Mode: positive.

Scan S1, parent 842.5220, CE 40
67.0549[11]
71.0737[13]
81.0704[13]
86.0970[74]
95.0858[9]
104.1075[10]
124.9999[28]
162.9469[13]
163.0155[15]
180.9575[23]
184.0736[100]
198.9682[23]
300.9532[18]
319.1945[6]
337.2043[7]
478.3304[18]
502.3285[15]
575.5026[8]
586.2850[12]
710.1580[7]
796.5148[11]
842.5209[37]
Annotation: By mass alone: 104.1075 C5H14NO+, 95.0858 C7H11+, 86.0970 C5H12N+, 81.0704 C6H9+, 67.0549 C5H7+. RT 682 s.

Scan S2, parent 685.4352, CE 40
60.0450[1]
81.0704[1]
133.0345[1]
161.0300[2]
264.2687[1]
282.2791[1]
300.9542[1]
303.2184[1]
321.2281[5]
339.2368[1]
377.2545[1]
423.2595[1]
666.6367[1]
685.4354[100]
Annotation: Ion formula C42H63NaO4P+; adduct and structure open. This ion alone may not settle the call. RT 682 s.

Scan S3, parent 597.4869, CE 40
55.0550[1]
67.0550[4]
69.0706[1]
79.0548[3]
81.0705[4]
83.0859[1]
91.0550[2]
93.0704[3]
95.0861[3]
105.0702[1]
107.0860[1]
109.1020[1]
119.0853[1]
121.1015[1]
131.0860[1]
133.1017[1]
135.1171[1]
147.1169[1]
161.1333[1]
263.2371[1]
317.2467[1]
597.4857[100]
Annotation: By mass alone: 161.1333 C12H17+, 147.1169 C11H15+, 135.1171 C10H15+, 133.1017 C10H13+, 131.0860 C10H11+, 121.1015 C9H13+, 119.0853 C9H11+, 109.1020 C8H13+, 107.0860 C8H11+, 105.0702 C8H9+, 95.0861 C7H11+, 93.0704 C7H9+, 91.0550 C7H7+, 83.0859 C6H11+, 81.0705 C6H9+, 79.0548 C6H7+, 69.0706 C5H9+, 67.0550 C5H7+, 55.0550 C4H7+. Often a marker: 91.0550 (benzyl or tropylium); isomers are possible. RT 682 s.

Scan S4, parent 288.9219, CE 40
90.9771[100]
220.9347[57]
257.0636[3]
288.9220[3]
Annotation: Likely inorganic or metal-containing ion. (p = 0.65). RT 683 s.

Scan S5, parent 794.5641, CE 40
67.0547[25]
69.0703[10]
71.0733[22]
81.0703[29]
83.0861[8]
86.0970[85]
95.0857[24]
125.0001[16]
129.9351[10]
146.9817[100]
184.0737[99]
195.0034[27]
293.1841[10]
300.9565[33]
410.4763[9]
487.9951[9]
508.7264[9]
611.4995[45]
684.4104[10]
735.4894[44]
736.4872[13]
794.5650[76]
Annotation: Best ion formula, uncertain: C43H82NNaO8P+. Likely class: Glycerophospholipids. This ion alone may not settle the call. (p = 0.84). RT 683 s.
Peaks: 794.5650 = C43H82NNaO8P+ (precursor) | 195.0034 = C3H9NaO6P+ | 146.9817 = C2H5NaO4P+ | 95.0857 = C7H11+ | 86.0970 = C5H12N+ | 83.0861 = C6H11+ | 81.0703 = C6H9+ | 69.0703 = C5H9+ | 67.0547 = C5H7+

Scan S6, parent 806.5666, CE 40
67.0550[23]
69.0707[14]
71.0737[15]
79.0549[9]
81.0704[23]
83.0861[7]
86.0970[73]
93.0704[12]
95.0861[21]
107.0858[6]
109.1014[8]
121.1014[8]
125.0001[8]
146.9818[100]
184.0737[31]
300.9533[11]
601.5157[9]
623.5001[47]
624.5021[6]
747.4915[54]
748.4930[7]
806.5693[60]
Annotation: Ion C44H82NNaO8P+, likely [M+Na]+ of C44H82NO8P; structure open. Likely class: Glycerophospholipids. (p = 0.83). RT 683 s.
Peaks: 806.5693 = C44H82NNaO8P+ (precursor) | 146.9818 = C2H5NaO4P+ | 121.1014 = C9H13+ | 109.1014 = C8H13+ | 107.0858 = C8H11+ | 95.0861 = C7H11+ | 93.0704 = C7H9+ | 86.0970 = C5H12N+ | 83.0861 = C6H11+ | 81.0704 = C6H9+ | 79.0549 = C6H7+ | 69.0707 = C5H9+ | 67.0550 = C5H7+

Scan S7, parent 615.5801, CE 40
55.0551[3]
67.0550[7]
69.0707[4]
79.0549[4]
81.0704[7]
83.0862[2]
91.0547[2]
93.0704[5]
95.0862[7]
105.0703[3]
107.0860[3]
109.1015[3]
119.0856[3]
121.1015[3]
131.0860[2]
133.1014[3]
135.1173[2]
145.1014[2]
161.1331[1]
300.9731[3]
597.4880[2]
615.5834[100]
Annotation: Likely CCCCCCCCCCCCCCCCCC(=O)NCCNC(=O)CCCCCCCCCCCCCCCCC or a close isomer (C38H76N2O2, [M+Na]+). Likely class: Fatty Acyls. This ion alone may not settle the call. (p = 0.70) The spectrum may be mixed. RT 683 s.
Peaks: 615.5834 = C38H76N2NaO2+ (precursor) | 161.1331 = C12H17+ | 145.1014 = C11H13+ | 135.1173 = C10H15+ | 133.1014 = C10H13+ | 131.0860 = C10H11+ | 121.1015 = C9H13+ | 119.0856 = C9H11+ | 109.1015 = C8H13+ | 107.0860 = C8H11+ | 105.0703 = C8H9+ | 95.0862 = C7H11+ | 93.0704 = C7H9+ | 91.0547 = C7H7+ | 83.0862 = C6H11+ | 81.0704 = C6H9+ | 79.0549 = C6H7+ | 69.0707 = C5H9+ | 67.0550 = C5H7+ | 55.0551 = C4H7+

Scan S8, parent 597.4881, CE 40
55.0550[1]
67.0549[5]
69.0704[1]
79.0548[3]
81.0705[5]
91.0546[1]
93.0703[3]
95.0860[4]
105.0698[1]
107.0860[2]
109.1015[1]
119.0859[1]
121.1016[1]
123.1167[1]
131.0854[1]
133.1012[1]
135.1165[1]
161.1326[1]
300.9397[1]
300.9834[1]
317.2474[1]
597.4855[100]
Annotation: By mass alone: 161.1326 C12H17+, 133.1012 C10H13+, 131.0854 C10H11+, 123.1167 C9H15+, 121.1016 C9H13+, 119.0859 C9H11+, 109.1015 C8H13+, 107.0860 C8H11+, 105.0698 C8H9+, 95.0860 C7H11+, 93.0703 C7H9+, 91.0546 C7H7+, 81.0705 C6H9+, 79.0548 C6H7+, 69.0704 C5H9+, 67.0549 C5H7+, 55.0550 C4H7+. Often a marker: 91.0546 (benzyl or tropylium); isomers are possible. RT 683 s.

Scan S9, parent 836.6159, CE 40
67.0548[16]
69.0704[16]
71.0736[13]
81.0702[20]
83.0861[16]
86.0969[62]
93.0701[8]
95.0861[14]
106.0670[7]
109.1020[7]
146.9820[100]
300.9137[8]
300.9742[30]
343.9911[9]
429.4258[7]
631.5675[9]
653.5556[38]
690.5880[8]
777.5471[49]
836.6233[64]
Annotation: Mass differences fit C3H9N to 777.5471. By mass alone: 109.1020 C8H13+, 95.0861 C7H11+, 93.0701 C7H9+, 86.0969 C5H12N+, 83.0861 C6H11+, 81.0702 C6H9+, 69.0704 C5H9+, 67.0548 C5H7+. Often a marker: 86.0969 (leucine or isoleucine immonium); isomers are possible. RT 683 s.

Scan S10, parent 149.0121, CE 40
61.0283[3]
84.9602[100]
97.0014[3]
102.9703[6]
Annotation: Likely inorganic or metal-containing ion. (p = 0.65). RT 684 s.

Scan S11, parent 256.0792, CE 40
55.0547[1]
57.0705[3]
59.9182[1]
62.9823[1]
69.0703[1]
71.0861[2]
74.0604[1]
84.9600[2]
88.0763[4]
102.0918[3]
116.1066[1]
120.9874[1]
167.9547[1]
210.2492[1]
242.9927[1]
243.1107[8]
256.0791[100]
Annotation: By mass alone: 102.0918 C5H12NO+, 88.0763 C4H10NO+, 74.0604 C3H8NO+, 71.0861 C5H11+, 69.0703 C5H9+, 57.0705 C4H9+, 55.0547 C4H7+. RT 684 s.

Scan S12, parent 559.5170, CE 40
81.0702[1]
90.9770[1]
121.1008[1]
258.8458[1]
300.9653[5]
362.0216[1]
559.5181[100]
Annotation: Likely inorganic or metal-containing ion. This scan alone may not settle the call. (p = 0.78). RT 684 s.

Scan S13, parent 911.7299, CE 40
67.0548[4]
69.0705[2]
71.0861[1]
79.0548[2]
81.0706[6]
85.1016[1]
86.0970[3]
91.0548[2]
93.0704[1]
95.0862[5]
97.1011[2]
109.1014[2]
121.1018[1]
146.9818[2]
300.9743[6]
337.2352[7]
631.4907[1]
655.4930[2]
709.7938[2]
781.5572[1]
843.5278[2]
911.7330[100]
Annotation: By mass alone: 121.1018 C9H13+, 109.1014 C8H13+, 97.1011 C7H13+, 95.0862 C7H11+, 93.0704 C7H9+, 91.0548 C7H7+, 86.0970 C5H12N+, 85.1016 C6H13+, 81.0706 C6H9+, 79.0548 C6H7+, 71.0861 C5H11+, 69.0705 C5H9+, 67.0548 C5H7+. Often a marker: 91.0548 (benzyl or tropylium), 86.0970 (leucine or isoleucine immonium); isomers are possible. RT 684 s.

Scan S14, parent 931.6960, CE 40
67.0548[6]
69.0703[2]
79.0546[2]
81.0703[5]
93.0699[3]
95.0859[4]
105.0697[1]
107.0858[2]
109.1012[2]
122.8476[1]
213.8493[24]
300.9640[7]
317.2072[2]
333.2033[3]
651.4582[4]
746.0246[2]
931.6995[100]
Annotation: By mass alone: 109.1012 C8H13+, 107.0858 C8H11+, 105.0697 C8H9+, 95.0859 C7H11+, 93.0699 C7H9+, 81.0703 C6H9+, 79.0546 C6H7+, 69.0703 C5H9+, 67.0548 C5H7+. RT 684 s.

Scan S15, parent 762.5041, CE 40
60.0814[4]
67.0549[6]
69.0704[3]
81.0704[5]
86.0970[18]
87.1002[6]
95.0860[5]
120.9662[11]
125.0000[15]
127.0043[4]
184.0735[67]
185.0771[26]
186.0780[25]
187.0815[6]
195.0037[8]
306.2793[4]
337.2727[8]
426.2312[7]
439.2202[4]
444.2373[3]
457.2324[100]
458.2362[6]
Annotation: Best ion formula, uncertain: C41H74NNaO8P+. (p = 0.57). RT 685 s.
Peaks: 457.2324 = C21H39NaO7P+ | 337.2727 = C19H38NaO3+ | 306.2793 = C20H36NO+ | 195.0037 = C3H9NaO6P+ | 95.0860 = C7H11+ | 86.0970 = C5H12N+ | 81.0704 = C6H9+ | 67.0549 = C5H7+

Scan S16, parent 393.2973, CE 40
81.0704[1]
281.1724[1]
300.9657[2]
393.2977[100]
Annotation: Best ion formula, uncertain: C22H42NaO4+. (p = 0.54). RT 685 s.
Peaks: 393.2977 = C22H42NaO4+ (precursor) | 281.1724 = C14H26NaO4+ | 81.0704 = C6H9+

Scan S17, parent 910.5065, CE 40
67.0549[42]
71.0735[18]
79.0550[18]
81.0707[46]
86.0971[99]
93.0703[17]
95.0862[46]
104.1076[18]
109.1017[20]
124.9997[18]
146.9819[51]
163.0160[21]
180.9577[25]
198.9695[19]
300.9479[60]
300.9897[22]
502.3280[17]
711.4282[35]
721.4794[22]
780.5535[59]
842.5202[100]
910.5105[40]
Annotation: By mass alone: 109.1017 C8H13+, 104.1076 C5H14NO+, 95.0862 C7H11+, 93.0703 C7H9+, 86.0971 C5H12N+, 81.0707 C6H9+, 79.0550 C6H7+, 67.0549 C5H7+. Often a marker: 104.1076 (choline), 86.0971 (leucine or isoleucine immonium); isomers are possible. RT 685 s.

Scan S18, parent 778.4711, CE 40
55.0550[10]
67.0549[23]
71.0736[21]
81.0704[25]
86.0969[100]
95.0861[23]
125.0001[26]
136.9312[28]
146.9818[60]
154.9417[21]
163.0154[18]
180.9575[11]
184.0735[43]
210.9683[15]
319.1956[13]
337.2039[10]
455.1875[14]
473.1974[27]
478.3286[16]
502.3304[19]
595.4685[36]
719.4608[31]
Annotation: By mass alone: 95.0861 C7H11+, 86.0969 C5H12N+, 81.0704 C6H9+, 67.0549 C5H7+, 55.0550 C4H7+. The spectrum may be mixed. RT 685 s.

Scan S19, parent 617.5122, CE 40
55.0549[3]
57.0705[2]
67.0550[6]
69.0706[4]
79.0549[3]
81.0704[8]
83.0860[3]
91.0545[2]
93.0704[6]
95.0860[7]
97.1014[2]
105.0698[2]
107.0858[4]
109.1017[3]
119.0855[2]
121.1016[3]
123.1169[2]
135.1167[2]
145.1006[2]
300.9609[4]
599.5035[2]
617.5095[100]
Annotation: Tentative formulas, best first: C39H69O5+ 0.78; C34H69N2O7+ 0.15. Top candidate: [M+H]+ of C39H68O5. Assuming C39H69O5+: assigned ions: 599.5035 C39H67O4+, 145.1006 C11H13+, 135.1167 C10H15+, 123.1169 C9H15+, 121.1016 C9H13+, 119.0855 C9H11+, 109.1017 C8H13+, 107.0858 C8H11+, 105.0698 C8H9+, 97.1014 C7H13+, 95.0860 C7H11+, 93.0704 C7H9+, 91.0545 C7H7+, 83.0860 C6H11+, 81.0704 C6H9+, 79.0549 C6H7+, 69.0706 C5H9+, 67.0550 C5H7+, 57.0705 C4H9+, 55.0549 C4H7+. Mass differences fit H2O to 599.5035. RT 685 s.

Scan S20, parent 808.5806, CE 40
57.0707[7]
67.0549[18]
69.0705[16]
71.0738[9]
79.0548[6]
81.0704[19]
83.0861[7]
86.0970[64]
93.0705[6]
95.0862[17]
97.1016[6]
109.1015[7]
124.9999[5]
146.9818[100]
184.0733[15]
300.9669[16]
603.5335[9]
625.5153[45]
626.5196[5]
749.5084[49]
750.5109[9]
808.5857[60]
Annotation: Ion C44H84NNaO8P+, likely [M+Na]+ of C44H84NO8P; structure open. Likely class: Glycerophospholipids. (p = 0.74). RT 686 s.
Peaks: 808.5857 = C44H84NNaO8P+ (precursor) | 749.5084 = C41H75NaO8P+ | 603.5335 = C37H72NaO4+ | 146.9818 = C2H5NaO4P+ | 109.1015 = C8H13+ | 97.1016 = C7H13+ | 95.0862 = C7H11+ | 93.0705 = C7H9+ | 86.0970 = C5H12N+ | 83.0861 = C6H11+ | 81.0704 = C6H9+ | 79.0548 = C6H7+ | 69.0705 = C5H9+ | 67.0549 = C5H7+ | 57.0707 = C4H9+

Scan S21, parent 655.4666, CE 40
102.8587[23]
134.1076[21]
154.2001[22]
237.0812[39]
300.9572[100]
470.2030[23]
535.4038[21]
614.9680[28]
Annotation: Best ion formula, uncertain: C39H68KO5+. This ion alone may not settle the call. RT 686 s.

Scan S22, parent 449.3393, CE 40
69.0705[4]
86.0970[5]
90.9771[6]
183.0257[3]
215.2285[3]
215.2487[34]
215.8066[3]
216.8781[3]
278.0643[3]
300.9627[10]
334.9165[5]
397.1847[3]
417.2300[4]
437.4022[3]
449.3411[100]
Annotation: By mass alone: 86.0970 C5H12N+, 69.0705 C5H9+. RT 686 s.

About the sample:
Species: Triticum aestivum
Instrument: Thermo Q Exactive HF-X Orbitrap
Method: positive polarity, C18
Material: grain
Extract: 80% methanol
Strain: Zhoumai 22
Sample: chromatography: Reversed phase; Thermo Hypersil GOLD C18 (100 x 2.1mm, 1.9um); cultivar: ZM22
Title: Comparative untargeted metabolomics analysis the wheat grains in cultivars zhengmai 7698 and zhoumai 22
